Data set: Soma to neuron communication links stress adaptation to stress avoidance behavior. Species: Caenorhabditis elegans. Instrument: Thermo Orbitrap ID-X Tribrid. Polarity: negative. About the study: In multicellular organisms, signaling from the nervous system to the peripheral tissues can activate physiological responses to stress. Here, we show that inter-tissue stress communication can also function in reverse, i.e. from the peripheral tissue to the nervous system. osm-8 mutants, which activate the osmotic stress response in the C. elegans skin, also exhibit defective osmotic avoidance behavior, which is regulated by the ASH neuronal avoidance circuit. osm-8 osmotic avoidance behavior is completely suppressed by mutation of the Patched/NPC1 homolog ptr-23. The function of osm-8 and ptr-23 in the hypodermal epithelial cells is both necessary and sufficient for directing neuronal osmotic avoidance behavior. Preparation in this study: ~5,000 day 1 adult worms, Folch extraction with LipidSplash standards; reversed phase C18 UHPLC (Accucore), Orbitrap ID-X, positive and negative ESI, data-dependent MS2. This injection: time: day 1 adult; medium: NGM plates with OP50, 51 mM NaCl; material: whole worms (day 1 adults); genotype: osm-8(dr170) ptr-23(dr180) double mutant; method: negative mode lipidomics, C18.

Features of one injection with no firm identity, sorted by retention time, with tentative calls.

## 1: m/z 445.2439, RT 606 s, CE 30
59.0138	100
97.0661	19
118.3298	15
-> Best ion formula, uncertain: C22H37O9-. This scan alone may not settle the call. Estimated probability 0.89. The spectrum may be mixed.
Peaks: 97.0661 C6H9O-; 59.0138 C2H3O2-

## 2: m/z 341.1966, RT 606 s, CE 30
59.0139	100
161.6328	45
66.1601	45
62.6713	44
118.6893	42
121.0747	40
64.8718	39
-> Composition C18H29O6-; not identified further. This scan alone may not settle the call. The spectrum may be mixed.

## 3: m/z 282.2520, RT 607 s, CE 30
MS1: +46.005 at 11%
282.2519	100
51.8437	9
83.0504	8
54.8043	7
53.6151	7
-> Best ion formula, uncertain: C18H33O2-. The selected precursor is its M+1 isotope peak.

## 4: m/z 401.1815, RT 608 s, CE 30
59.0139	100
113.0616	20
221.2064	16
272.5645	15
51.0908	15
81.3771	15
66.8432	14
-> Best ion formula, uncertain: C19H29O9-. Estimated probability 0.90. The spectrum may be mixed.
Peaks: 113.0616 C6H9O2-; 59.0139 C2H3O2-

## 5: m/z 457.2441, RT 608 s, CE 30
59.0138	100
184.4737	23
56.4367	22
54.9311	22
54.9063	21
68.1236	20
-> Best ion formula, uncertain: C23H37O9-. This scan alone may not settle the call. Much of the strong signal is not assigned to this ion. The spectrum may be mixed.

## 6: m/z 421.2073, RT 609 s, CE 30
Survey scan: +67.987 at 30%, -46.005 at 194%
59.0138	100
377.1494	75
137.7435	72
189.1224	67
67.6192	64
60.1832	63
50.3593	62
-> Best ion formula, uncertain: C19H33O10-. This scan alone may not settle the call. Much of the strong signal is not assigned to this ion.

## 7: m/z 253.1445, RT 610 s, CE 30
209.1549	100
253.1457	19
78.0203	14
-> Best ion formula, uncertain: C14H21O4-. Estimated probability 0.63. The spectrum may be mixed.
Peaks: 253.1457 C14H21O4- precursor; 209.1549 C13H21O2- (loss of CO2)

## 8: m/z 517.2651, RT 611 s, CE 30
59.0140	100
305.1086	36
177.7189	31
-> Best ion formula, uncertain: C25H41O11-. Another ion of the same compound would help confirm this. Estimated probability 0.83. The spectrum may be mixed.
Peaks: 305.1086 C9H21O11-; 59.0140 C2H3O2-

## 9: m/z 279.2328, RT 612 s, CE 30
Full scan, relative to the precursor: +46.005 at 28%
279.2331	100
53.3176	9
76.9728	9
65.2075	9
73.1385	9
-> Best ion formula, uncertain: C18H31O2-. Another ion of the same compound would help confirm this.

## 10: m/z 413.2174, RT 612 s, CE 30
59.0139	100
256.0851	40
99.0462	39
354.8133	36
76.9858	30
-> Best ion formula, uncertain: C21H33O8-. The spectrum may be mixed.

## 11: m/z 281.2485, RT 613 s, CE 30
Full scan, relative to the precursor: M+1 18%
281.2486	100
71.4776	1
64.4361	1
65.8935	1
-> Best ion formula, uncertain: C18H33O2-. This scan alone may not settle the call.

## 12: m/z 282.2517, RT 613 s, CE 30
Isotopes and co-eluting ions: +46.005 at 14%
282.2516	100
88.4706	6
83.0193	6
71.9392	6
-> Best ion formula, uncertain: C18H33O2-. The selected precursor is its M+1 isotope peak.

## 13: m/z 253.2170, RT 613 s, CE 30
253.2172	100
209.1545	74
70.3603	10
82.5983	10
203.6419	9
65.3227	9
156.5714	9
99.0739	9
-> Tentatively the lipid FA 16:1 (C16H30O2, [M-H]-). This scan alone may not settle the call. Estimated probability 0.52. The spectrum may be mixed.
Peaks: 253.2172 C16H29O2- precursor; 209.1545 C13H21O2- (loss of C3H8)

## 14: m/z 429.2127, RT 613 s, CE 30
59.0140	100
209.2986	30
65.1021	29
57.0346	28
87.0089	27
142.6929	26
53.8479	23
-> Best ion formula, uncertain: C21H33O9-. Estimated probability 0.62. The spectrum may be mixed.
Peaks: 87.0089 C3H3O3-; 59.0140 C2H3O2-; 57.0346 C3H5O-

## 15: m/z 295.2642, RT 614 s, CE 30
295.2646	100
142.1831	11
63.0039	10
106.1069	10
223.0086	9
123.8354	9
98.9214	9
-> Best ion formula, uncertain: C19H35O2-. This scan alone may not settle the call. The spectrum may be mixed.
